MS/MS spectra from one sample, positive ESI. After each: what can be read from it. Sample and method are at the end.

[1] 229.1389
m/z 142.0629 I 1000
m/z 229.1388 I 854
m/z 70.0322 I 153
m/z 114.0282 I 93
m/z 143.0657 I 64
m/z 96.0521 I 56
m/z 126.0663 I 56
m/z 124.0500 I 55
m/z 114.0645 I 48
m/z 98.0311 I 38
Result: By mass alone: 124.0500 C5H6N3O+. Elutes at 0.4 min.

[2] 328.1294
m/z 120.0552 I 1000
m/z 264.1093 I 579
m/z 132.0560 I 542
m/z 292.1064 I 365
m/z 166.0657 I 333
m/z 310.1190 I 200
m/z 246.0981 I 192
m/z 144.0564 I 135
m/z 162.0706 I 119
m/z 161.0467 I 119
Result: Losses from the precursor: H2O to 310.1190. By mass alone: 132.0560 C7H6N3+, 120.0552 C6H6N3+. Elutes at 0.6 min.

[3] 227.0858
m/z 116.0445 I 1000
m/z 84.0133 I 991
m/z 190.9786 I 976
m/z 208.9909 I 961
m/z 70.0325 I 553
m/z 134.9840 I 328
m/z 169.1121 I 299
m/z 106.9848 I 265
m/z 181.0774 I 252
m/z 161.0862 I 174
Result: Unassigned. Elutes at 0.6 min.

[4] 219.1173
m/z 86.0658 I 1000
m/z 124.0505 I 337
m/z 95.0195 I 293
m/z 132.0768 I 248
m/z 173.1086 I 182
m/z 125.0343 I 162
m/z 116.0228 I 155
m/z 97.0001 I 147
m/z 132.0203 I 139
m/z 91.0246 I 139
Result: Unassigned. Elutes at 0.7 min.

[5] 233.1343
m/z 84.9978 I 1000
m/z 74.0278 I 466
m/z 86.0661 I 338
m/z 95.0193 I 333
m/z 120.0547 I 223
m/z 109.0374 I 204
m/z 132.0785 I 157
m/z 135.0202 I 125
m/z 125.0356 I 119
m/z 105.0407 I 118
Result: No annotation. Elutes at 0.8 min.

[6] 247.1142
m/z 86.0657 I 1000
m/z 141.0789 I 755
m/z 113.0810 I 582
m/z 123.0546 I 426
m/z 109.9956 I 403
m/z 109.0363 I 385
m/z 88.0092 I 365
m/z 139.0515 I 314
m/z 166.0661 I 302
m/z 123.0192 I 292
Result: No confident match or formula. Elutes at 0.8 min.

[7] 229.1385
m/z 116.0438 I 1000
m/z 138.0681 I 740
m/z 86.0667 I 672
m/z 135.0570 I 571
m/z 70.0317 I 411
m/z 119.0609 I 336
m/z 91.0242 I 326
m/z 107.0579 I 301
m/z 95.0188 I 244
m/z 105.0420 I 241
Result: Unknown. Elutes at 1.0 min.

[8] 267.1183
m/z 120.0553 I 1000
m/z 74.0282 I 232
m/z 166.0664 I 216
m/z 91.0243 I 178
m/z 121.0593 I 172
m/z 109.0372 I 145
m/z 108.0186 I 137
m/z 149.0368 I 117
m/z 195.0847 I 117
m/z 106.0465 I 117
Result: By mass alone: 120.0553 C6H6N3+. Elutes at 1.2 min.

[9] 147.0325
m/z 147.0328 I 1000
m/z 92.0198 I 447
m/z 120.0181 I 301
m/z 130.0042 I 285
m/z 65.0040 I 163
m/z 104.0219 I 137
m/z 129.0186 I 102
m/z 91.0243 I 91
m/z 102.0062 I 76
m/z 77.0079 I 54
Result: Unassigned. Elutes at 1.8 min.

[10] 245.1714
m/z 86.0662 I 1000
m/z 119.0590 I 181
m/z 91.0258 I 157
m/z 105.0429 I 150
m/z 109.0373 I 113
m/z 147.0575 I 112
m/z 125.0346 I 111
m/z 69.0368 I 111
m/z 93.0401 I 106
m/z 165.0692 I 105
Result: Unknown. Elutes at 2.2 min.

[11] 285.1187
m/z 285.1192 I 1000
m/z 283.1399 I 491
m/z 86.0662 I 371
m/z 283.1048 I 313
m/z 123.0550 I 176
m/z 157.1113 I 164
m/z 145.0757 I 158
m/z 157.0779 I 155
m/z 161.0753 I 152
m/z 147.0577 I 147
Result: By mass alone: 145.0757 C9H9N2+, 123.0550 C6H7N2O+. Elutes at 2.2 min.

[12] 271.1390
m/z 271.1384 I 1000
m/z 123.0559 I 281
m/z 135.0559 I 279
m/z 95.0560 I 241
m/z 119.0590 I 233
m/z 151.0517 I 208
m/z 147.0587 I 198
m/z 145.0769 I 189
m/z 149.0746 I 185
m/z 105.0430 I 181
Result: Not annotated. Elutes at 2.3 min.

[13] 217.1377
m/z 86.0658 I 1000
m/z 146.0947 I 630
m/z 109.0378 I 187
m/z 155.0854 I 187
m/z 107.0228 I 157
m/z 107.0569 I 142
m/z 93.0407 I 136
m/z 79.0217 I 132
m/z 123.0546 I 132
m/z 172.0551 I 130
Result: Unknown. Elutes at 2.4 min.

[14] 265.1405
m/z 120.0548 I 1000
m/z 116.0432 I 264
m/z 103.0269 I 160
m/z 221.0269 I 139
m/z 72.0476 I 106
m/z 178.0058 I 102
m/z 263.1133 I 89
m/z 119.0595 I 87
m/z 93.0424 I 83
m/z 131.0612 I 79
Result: Not annotated. Elutes at 2.4 min.

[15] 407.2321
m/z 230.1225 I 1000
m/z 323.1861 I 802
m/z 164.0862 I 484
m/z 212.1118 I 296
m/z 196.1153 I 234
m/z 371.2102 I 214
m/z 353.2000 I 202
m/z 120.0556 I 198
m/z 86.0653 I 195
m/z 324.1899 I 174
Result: Losses from the precursor: 2 H2O to 371.2102, 3 H2O to 353.2000. By mass alone: 120.0556 C6H6N3+. Elutes at 2.5 min.

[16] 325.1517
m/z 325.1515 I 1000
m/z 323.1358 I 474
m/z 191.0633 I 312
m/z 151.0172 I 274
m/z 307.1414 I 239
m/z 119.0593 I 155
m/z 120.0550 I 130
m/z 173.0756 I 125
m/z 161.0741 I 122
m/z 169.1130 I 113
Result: Losses from the precursor: H2O to 307.1414. Elutes at 2.6 min.

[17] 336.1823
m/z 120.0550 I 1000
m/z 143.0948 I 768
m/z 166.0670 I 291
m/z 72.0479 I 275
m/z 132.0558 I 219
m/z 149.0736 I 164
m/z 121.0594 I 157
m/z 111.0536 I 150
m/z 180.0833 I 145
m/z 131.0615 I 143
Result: By mass alone: 132.0558 C7H6N3+. Elutes at 2.7 min.

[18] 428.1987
m/z 184.0540 I 1000 C9H9FO3+•
m/z 104.0793 I 279
m/z 428.1989 I 169 C23H27FN3O4+ (precursor)
m/z 425.2111 I 142
m/z 86.0657 I 130
m/z 426.2119 I 117
m/z 124.9742 I 109
m/z 185.0576 I 83
m/z 245.1228 I 65
m/z 161.0751 I 54
Result: Best ion formula, uncertain: C23H27FN3O4+. Elutes at 2.8 min.

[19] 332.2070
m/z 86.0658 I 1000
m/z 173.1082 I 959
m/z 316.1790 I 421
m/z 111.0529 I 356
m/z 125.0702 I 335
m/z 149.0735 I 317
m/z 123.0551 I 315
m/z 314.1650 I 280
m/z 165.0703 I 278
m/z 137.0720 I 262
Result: By mass alone: 123.0551 C6H7N2O+. Elutes at 2.8 min.

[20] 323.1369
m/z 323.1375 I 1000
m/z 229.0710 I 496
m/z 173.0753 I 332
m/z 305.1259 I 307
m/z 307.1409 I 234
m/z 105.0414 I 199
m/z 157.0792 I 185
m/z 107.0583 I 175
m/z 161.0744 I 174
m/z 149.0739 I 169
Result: Losses from the precursor: H2O to 305.1259. Elutes at 2.9 min.

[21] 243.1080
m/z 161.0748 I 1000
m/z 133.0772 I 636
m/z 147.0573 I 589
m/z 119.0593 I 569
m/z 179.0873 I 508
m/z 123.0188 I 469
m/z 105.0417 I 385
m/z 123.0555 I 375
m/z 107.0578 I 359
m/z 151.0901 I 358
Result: By mass alone: 123.0555 C6H7N2O+, 123.0188 C5H3N2O2+. Elutes at 2.9 min.

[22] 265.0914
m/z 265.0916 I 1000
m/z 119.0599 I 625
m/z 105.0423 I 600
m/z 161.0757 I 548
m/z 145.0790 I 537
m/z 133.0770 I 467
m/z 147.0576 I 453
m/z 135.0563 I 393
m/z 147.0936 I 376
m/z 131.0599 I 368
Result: By mass alone: 119.0599 C7H7N2+. Elutes at 2.9 min.

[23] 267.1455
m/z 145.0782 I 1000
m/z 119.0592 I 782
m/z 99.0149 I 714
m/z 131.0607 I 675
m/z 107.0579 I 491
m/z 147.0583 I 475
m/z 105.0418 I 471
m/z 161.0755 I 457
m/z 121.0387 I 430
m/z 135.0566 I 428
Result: Unknown. Elutes at 3.0 min.

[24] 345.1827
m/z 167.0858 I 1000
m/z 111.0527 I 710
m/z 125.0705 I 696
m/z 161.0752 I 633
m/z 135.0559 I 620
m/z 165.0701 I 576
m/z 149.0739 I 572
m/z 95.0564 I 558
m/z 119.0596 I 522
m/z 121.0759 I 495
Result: By mass alone: 167.0858 C13H11+, 165.0701 C13H9+, 125.0705 C6H9N2O+, 121.0759 C7H9N2+. Elutes at 3.0 min.

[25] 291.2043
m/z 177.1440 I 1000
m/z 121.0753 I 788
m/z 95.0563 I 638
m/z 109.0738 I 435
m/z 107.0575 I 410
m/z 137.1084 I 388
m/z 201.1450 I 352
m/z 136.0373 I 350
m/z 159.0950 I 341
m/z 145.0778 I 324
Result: Unknown. Elutes at 3.1 min.

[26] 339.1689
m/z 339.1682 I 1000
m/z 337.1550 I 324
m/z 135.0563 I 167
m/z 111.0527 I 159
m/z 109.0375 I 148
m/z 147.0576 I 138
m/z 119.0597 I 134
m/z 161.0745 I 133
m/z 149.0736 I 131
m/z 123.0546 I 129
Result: Not annotated. Elutes at 3.1 min.

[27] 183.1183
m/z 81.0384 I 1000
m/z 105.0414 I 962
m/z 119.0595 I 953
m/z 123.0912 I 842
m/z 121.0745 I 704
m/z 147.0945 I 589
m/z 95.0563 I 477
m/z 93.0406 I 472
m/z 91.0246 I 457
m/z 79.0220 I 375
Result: No annotation. Elutes at 3.1 min.

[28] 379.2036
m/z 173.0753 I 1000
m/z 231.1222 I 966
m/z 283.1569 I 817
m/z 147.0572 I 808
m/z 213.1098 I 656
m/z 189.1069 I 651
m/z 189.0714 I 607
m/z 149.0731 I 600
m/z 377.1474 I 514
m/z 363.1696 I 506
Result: No annotation. Elutes at 3.1 min.

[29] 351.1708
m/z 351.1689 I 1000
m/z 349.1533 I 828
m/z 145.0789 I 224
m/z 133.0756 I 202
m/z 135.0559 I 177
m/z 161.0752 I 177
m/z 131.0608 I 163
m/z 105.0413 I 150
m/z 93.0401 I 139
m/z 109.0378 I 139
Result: No confident match or formula. Elutes at 3.3 min.

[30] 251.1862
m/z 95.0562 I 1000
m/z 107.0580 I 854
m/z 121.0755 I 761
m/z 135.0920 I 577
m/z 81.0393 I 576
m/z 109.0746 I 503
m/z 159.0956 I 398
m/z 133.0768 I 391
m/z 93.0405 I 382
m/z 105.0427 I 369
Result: By mass alone: 135.0920 C8H11N2+, 121.0755 C7H9N2+. Elutes at 3.4 min.

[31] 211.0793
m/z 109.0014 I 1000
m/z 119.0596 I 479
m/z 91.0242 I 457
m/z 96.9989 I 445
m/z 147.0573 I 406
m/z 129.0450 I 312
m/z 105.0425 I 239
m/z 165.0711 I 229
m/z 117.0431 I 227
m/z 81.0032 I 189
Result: Not annotated. Elutes at 3.5 min.

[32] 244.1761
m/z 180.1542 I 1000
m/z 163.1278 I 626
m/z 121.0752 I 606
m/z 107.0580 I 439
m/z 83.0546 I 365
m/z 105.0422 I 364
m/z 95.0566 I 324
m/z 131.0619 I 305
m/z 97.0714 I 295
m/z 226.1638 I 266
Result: Not annotated. Elutes at 3.8 min.

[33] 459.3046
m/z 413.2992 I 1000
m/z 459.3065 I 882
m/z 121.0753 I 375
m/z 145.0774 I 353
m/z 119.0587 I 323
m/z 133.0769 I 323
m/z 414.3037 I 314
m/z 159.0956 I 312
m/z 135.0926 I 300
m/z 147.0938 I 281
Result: Losses from the precursor: CH2O2 to 413.2992. Elutes at 3.9 min.

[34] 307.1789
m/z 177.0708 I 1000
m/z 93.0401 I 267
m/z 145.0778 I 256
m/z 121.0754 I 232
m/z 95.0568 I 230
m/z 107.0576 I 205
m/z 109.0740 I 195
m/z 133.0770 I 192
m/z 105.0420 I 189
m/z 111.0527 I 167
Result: No confident match or formula. Elutes at 4.0 min.

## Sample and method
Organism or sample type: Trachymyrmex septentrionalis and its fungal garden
Acquired on: impact HD
Run details: latitude and longitude as deposited: 34.70 N, 78.62 W; chamber: top; material: fungus garden; extract: dichloromethane:methanol 2:1
Project: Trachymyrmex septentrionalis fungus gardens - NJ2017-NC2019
